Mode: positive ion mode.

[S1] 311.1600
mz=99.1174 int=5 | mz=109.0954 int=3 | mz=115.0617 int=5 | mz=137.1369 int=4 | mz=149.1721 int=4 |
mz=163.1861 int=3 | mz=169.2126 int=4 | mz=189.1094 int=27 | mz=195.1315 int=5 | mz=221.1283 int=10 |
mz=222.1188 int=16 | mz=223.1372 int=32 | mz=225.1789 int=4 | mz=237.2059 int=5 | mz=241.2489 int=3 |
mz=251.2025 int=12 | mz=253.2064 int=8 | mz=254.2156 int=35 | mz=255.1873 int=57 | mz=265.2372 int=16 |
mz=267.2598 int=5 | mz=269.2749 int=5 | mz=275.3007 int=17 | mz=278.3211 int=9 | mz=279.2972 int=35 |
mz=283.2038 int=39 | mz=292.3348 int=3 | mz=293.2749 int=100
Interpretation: Ion formula probably C18H24NaO3+. Another ion of the same compound would help confirm this. Much of the strong signal is not assigned to this ion. Retention 11.7 min.

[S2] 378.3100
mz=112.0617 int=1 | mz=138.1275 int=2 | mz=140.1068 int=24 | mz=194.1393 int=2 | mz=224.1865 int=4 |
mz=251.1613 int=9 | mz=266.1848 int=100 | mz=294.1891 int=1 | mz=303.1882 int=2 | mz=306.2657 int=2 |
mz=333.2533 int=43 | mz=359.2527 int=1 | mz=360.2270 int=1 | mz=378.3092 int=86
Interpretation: Neutral losses: C2H7N to 333.2533. Ranked ion formulas (unconfirmed): C22H40N3O2+ (75% of fragment height). The first would be C22H39N3O2 as [M+H]+. Retention 12.1 min.

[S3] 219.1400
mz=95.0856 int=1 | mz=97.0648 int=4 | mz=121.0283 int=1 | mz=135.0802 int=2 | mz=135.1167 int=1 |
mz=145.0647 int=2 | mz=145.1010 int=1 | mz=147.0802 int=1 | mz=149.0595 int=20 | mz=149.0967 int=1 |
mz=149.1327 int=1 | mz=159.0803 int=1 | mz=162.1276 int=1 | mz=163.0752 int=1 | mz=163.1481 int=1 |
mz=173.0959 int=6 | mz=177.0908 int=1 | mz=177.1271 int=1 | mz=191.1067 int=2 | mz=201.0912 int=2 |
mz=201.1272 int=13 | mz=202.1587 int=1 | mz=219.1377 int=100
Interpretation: Ion C14H19O2+, likely [M+H]+ of C14H18O2; structure open. Confidence 0.75. Retention 12.3 min.

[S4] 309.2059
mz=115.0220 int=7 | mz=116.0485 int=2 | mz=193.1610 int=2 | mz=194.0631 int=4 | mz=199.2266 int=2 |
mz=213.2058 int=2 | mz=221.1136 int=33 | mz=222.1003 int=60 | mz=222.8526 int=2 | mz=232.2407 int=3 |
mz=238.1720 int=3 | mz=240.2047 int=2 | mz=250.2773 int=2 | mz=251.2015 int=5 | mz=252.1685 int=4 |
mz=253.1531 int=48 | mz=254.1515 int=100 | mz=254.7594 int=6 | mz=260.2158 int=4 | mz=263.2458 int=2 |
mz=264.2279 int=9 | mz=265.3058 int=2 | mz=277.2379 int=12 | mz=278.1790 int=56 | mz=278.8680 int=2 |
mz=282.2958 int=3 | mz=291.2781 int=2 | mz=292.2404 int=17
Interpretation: Ion formula C18H29O4+; adduct and structure open. A better scan would help confirm this. Much of the strong signal is not assigned to this ion. Retention 11.8 min.

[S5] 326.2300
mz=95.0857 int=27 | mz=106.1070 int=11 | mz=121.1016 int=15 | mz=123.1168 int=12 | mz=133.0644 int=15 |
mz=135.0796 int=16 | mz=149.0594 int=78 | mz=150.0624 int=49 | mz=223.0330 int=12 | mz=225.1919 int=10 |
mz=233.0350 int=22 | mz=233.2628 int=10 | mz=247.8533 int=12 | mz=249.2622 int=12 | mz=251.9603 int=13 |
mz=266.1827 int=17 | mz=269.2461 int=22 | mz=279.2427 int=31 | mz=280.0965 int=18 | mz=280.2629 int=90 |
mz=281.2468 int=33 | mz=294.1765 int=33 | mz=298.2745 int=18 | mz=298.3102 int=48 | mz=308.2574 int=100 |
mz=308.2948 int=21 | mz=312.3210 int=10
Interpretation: Low-mass fragments fit 123.1168 C9H15+, 121.1016 C9H13+, 95.0857 C7H11+. Retention 12.2 min.

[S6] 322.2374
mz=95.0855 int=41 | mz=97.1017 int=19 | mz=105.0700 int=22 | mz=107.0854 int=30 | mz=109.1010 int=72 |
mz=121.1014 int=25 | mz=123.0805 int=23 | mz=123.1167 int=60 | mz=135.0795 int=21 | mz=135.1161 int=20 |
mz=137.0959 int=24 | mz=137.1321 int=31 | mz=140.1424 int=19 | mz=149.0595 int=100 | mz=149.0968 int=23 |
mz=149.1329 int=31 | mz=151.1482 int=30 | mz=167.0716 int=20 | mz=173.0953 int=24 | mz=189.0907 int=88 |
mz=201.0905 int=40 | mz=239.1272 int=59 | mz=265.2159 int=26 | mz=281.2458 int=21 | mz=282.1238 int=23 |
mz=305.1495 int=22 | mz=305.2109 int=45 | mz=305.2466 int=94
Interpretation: Neutral losses: NH3 to 305.2109. Ion formula probably C19H32NO3+. A better scan would help confirm this. Confidence 0.80. Retention 12.3 min.

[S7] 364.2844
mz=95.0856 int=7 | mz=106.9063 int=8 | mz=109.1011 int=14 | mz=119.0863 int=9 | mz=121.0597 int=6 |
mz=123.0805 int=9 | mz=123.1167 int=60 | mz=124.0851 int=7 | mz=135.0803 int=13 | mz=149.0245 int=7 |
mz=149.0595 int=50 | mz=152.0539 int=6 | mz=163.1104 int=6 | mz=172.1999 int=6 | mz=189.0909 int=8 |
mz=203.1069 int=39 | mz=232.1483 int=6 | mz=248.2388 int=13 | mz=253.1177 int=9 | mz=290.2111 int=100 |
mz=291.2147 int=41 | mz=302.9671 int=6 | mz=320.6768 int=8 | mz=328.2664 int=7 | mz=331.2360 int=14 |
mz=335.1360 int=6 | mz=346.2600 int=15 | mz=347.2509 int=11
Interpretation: Ion formula probably C22H38NO3+. A better scan would help confirm this. Confidence 0.82. Retention 12.2 min.

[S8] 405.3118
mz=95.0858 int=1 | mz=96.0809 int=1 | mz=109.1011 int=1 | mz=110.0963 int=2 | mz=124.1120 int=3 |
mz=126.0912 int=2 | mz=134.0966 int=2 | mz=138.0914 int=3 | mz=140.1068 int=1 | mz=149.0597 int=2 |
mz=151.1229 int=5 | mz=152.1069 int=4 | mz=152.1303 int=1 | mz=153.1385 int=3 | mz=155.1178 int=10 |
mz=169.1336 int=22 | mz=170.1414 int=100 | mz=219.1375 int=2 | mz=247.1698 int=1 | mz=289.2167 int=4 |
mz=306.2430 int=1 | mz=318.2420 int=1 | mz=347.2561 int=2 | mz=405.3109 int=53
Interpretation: Ranked ion formulas (unconfirmed): C24H41N2O3+ (100% of fragment height). Retention 12.4 min.

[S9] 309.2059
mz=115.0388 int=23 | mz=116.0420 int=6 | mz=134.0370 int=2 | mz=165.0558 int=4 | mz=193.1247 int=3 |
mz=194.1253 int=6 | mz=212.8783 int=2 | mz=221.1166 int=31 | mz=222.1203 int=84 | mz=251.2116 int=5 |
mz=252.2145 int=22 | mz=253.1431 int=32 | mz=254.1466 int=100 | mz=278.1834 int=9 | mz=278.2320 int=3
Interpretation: Neutral losses: C4H8 to 253.1431. Ion formula C18H29O4+; adduct and structure open. A better scan would help confirm this. Much of the strong signal is not assigned to this ion. Retention 11.8 min.

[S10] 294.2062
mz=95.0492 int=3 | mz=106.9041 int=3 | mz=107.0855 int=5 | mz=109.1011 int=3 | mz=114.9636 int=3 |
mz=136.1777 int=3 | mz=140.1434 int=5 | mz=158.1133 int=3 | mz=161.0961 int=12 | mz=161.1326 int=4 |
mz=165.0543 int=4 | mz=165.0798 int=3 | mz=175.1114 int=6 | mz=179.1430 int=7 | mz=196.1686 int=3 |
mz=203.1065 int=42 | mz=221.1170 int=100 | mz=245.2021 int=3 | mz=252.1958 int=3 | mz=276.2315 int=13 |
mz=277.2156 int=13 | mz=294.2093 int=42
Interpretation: Ion C17H28NO3+, likely [M+NH4]+ of C17H24O3; structure open. Likely class: Benzene and substituted derivatives. Confidence 0.79. Retention 12.1 min.

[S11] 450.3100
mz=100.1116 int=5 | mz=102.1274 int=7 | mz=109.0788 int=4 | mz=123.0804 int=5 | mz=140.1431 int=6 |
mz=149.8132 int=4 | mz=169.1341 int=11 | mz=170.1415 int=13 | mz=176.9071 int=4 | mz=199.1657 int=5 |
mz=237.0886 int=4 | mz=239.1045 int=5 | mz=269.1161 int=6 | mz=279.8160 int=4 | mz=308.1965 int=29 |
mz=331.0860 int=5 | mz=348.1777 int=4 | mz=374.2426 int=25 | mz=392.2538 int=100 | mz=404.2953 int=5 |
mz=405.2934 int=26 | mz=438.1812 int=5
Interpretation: Low-mass fragments fit 169.1341 C9H17N2O+, 140.1431 C9H18N+, 102.1274 C6H16N+. Retention 11.7 min.

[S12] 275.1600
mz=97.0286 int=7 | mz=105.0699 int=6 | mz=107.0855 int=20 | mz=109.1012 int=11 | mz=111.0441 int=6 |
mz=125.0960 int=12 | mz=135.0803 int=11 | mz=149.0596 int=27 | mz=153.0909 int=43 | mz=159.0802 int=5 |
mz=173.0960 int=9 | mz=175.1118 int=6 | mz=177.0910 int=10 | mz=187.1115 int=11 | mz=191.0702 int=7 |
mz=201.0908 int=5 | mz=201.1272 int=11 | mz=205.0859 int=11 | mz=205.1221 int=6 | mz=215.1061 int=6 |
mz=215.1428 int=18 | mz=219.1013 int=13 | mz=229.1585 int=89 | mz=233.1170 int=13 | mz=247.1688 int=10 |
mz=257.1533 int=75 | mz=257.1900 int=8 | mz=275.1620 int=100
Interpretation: Low-mass fragments fit 109.1012 C8H13+, 107.0855 C8H11+, 97.0286 C5H5O2+. Retention 12.0 min.

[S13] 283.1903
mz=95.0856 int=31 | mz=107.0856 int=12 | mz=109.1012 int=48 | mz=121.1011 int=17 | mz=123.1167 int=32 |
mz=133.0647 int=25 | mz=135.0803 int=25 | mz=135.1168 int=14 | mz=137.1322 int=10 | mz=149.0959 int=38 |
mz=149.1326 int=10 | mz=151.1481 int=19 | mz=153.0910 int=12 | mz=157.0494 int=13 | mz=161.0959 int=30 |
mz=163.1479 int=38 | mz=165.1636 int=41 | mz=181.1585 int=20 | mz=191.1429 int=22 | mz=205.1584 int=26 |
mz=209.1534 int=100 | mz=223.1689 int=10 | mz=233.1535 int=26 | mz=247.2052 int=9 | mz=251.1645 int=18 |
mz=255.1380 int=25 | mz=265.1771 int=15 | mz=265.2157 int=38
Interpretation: Neutral losses: CH4O to 251.1645, C5H8O4 to 151.1481. Ion C16H27O4+, likely [M+H]+ of C16H26O4; structure open. Confidence 0.84. Retention 11.5 min.

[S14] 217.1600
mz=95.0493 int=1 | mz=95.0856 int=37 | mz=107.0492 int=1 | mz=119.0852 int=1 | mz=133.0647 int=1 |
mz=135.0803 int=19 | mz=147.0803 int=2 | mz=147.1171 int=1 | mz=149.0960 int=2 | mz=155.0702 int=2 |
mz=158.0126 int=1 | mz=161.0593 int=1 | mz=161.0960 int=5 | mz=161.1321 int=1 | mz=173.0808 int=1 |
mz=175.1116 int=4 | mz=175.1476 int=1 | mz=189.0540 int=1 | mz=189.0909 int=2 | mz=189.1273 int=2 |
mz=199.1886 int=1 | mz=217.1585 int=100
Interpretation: Ion C15H21O+, likely [M+H]+ of C15H20O; structure open. Confidence 0.85. Retention 12.4 min.

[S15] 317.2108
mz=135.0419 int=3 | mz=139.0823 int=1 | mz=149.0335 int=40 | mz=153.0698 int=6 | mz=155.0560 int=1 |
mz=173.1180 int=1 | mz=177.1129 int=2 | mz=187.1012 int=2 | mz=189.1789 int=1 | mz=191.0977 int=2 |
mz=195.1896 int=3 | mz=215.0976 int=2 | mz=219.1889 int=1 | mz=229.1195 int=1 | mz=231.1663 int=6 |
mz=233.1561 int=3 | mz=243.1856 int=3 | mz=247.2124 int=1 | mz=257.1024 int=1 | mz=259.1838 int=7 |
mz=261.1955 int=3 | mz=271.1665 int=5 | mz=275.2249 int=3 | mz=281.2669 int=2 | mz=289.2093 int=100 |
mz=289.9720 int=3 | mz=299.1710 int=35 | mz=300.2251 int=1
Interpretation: Ion formula C20H29O3+; adduct and structure open. A better scan would help confirm this. Much of the strong signal is not assigned to this ion. Retention 12.3 min.

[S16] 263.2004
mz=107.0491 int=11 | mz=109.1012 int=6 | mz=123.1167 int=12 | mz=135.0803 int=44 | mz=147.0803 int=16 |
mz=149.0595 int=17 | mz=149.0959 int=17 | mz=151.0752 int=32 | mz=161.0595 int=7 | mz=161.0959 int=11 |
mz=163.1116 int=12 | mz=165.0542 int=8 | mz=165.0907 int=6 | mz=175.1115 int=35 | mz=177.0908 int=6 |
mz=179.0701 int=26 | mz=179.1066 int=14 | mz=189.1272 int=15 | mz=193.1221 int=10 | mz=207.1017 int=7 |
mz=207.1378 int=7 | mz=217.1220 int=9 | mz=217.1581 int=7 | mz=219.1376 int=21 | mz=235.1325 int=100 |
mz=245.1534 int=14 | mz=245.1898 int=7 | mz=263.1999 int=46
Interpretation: Ion formula probably C17H27O2+. Confidence 0.89. Retention 11.7 min.

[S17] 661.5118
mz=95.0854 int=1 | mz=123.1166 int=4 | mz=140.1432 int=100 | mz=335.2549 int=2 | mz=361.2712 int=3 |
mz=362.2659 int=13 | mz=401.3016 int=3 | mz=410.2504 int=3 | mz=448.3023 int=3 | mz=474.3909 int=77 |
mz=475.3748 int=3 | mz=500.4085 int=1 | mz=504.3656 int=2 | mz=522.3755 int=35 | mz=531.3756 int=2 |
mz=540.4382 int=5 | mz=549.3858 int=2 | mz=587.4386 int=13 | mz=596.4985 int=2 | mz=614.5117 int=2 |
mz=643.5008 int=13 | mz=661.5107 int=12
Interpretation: Reads as inorganic or metal-containing ion. A better scan would help confirm this. Confidence 0.77. Retention 11.8 min.

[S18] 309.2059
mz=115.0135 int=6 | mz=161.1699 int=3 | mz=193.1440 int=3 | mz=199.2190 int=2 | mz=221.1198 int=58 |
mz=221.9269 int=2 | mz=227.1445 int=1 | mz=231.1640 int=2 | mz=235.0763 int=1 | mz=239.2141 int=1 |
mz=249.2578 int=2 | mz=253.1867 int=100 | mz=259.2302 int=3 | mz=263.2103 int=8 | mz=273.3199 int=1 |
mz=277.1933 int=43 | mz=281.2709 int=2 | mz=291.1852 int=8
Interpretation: Ion formula C18H29O4+; adduct and structure open. A better scan would help confirm this. Much of the strong signal is not assigned to this ion. Retention 12.0 min.

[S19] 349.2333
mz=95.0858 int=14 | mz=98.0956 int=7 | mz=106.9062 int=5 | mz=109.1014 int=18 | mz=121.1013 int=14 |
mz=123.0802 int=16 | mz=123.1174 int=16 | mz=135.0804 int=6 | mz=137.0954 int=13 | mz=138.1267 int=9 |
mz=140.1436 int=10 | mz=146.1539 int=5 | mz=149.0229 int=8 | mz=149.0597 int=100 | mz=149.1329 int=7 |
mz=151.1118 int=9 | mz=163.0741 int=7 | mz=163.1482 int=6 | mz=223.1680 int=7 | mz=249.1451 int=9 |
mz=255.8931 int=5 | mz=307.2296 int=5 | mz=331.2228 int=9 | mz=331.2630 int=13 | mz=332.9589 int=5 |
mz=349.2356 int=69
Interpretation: Low-mass fragments fit 123.1174 C9H15+, 121.1013 C9H13+, 109.1014 C8H13+. Ranked ion formulas (unconfirmed): C16H33N2O6+ (91% of fragment height). The first would be C16H32N2O6 as [M+H]+. Retention 12.2 min.

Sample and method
Source: Homo sapiens
Instrument: LTQ Orbitrap Velos
Sample: method: lipidomics LC-MS/MS positive mode, HSS T3 column, LTQ Orbitrap Velos; material: primary human airway epithelial cells; treatment: icMERS-CoV infection; time: 0 h
Title: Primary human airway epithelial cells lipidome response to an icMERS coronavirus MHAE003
